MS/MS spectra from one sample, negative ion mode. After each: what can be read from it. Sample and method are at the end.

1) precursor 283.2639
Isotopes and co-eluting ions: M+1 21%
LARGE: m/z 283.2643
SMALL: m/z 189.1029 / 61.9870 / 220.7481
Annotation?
The ion is C18H35O2-. RT 465 s. Energy setting: 35.

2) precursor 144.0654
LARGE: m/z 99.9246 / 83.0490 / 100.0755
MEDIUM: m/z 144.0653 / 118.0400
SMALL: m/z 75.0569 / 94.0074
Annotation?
Precursor loses CO2 to 100.0755. Small ions: 75.0569 C2H7N2O-. No confident formula. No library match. RT 465 s. Energy setting: 35.

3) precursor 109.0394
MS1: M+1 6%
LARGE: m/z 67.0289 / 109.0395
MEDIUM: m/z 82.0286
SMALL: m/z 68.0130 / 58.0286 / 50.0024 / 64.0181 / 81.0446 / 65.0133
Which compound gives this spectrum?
Precursor loses HCN to 82.0286, C2H2O to 67.0289. No confident formula. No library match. RT 466 s. Energy setting: 35.

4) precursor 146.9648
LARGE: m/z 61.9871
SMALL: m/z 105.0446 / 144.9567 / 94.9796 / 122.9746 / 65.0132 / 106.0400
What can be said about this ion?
Reads as inorganic or metal-containing ion. A better scan would help confirm this. RT 475 s. Energy setting: 35.

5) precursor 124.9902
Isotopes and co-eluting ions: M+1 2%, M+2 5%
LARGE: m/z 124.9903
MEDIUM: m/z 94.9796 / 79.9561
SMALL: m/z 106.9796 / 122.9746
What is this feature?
Reads as inorganic or metal-containing ion. RT 480 s. Energy setting: 35.

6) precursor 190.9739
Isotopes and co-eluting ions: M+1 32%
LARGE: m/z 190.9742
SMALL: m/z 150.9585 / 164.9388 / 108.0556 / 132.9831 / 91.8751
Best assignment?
Reads as inorganic or metal-containing ion. RT 482 s. Energy setting: 35.

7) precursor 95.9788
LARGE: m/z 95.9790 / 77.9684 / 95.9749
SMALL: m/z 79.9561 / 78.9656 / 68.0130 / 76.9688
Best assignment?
Reads as inorganic or metal-containing ion. The spectrum may be mixed. RT 484 s. Energy setting: 35.

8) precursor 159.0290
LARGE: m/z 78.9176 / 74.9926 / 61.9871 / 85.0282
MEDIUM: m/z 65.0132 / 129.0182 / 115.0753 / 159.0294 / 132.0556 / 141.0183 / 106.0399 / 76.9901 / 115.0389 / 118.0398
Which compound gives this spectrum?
Precursor loses H2O to 141.0183, CH2O to 129.0182, CO2 to 115.0389, C2H2O3 to 85.0282. No confident formula. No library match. RT 486 s. Energy setting: 35.

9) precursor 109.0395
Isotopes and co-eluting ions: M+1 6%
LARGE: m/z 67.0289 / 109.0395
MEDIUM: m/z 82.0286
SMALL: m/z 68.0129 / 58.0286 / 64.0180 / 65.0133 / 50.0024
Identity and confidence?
Precursor loses HCN to 82.0286, C2H2O to 67.0289. No confident formula. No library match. RT 487 s. Energy setting: 35.

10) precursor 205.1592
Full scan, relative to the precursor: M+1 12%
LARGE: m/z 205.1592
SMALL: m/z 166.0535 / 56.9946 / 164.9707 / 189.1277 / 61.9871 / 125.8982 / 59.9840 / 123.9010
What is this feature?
Tentative composition C14H21O-. A better scan would help confirm this. RT 487 s. Energy setting: 35.

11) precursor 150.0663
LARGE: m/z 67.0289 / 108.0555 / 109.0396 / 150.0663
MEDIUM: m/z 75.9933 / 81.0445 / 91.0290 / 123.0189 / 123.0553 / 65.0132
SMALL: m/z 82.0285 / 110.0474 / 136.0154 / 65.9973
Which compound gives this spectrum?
Precursor loses HCN to 123.0553, C2H2O to 108.0555. No confident formula. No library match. RT 489 s. Energy setting: 35.

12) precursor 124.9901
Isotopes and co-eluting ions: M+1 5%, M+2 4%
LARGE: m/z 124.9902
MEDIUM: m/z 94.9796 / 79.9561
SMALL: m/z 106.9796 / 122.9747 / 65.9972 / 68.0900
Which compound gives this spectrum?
Reads as inorganic or metal-containing ion. RT 492 s. Energy setting: 35.

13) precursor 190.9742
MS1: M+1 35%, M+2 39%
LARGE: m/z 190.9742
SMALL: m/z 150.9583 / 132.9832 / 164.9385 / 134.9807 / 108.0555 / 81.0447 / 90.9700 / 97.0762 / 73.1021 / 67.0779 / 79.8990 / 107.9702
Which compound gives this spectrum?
Reads as inorganic or metal-containing ion. RT 494 s. Energy setting: 35.

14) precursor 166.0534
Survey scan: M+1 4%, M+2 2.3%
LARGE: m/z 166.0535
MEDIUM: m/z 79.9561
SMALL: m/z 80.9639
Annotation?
Reads as inorganic or metal-containing ion. A better scan would help confirm this. RT 496 s. Energy setting: 35.

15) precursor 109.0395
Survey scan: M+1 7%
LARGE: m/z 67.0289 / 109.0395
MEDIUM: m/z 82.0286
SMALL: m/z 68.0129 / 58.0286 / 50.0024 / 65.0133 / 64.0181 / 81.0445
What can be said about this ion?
Precursor loses HCN to 82.0286, C2H2O to 67.0289. No confident formula. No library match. RT 499 s. Energy setting: 35.

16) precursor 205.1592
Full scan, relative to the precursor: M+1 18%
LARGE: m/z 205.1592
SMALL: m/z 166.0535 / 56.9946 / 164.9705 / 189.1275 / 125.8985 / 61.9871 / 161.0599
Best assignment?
Tentative composition C14H21O-. A better scan would help confirm this. RT 499 s. Energy setting: 35.

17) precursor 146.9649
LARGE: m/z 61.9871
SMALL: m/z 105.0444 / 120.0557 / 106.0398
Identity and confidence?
Reads as inorganic or metal-containing ion. A better scan would help confirm this. RT 502 s. Energy setting: 35.

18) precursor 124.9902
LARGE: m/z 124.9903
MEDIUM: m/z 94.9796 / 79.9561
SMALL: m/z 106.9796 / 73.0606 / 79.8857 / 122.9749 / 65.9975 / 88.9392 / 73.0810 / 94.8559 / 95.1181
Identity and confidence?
Reads as inorganic or metal-containing ion. RT 503 s. Energy setting: 35.

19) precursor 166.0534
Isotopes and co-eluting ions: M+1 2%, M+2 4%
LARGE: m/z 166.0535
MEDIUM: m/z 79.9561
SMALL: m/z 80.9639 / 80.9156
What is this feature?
Reads as inorganic or metal-containing ion. RT 508 s. Energy setting: 35.

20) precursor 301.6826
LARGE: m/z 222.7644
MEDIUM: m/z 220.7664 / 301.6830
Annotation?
Reads as inorganic or metal-containing ion. RT 519 s. Energy setting: 35.

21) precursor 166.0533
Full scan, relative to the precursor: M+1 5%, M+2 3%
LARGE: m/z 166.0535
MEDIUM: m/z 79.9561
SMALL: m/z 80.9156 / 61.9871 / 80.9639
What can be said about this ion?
Reads as inorganic or metal-containing ion. RT 520 s. Energy setting: 35.

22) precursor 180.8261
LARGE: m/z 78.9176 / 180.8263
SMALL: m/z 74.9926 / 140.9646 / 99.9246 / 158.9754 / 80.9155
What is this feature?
Reads as inorganic or metal-containing ion. RT 520 s. Energy setting: 35.

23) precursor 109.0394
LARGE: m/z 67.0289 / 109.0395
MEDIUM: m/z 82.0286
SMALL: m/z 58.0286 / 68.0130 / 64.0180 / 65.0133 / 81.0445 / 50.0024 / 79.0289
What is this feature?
Precursor loses HCN to 82.0286, C2H2O to 67.0289. No confident formula. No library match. RT 521 s. Energy setting: 35.

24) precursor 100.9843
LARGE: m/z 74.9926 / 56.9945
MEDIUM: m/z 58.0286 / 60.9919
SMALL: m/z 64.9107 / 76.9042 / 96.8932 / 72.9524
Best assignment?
Precursor loses C2H4 to 72.9524, CO2 to 56.9945. No confident formula. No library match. RT 522 s. Energy setting: 35.

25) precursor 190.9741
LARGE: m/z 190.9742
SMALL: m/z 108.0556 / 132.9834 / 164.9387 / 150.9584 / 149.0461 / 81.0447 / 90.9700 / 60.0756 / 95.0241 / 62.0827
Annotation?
Reads as inorganic or metal-containing ion. RT 522 s. Energy setting: 35.

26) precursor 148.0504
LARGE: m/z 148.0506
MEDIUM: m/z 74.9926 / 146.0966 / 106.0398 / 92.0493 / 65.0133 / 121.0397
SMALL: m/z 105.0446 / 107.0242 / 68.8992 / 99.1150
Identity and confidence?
Precursor loses HCN to 121.0397, C2H2O to 106.0398, HNCO to 105.0446. No confident formula. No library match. RT 523 s. Energy setting: 35.

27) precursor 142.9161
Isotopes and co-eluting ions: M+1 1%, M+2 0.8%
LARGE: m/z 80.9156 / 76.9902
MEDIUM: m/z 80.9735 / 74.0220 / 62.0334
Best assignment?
Reads as inorganic or metal-containing ion. A better scan would help confirm this. RT 525 s. Energy setting: 35.

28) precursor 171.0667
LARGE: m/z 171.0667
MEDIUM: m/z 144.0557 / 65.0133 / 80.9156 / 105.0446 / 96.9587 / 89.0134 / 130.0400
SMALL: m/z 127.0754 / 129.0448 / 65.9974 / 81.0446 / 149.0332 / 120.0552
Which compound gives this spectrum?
Tentative composition C9H7N4-. The call may need more than this one scan. RT 527 s. Energy setting: 35.

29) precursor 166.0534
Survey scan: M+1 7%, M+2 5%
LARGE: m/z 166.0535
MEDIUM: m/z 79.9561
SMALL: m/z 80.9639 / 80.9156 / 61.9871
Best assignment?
Reads as inorganic or metal-containing ion. RT 531 s. Energy setting: 35.

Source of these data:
Acquired on: Q Exactive
Study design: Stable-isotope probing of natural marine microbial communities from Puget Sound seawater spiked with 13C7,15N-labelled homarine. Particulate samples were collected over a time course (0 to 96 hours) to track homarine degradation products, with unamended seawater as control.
Sample: latitude and longitude as deposited: 48.15 N, 123.01 W; time: 0 hours; material: marine particulate matter on filter; setting: Puget Sound seawater, 8 m depth, summer; method: HILIC negative mode DDA; treatment: unamended control (no labelled homarine)
Project: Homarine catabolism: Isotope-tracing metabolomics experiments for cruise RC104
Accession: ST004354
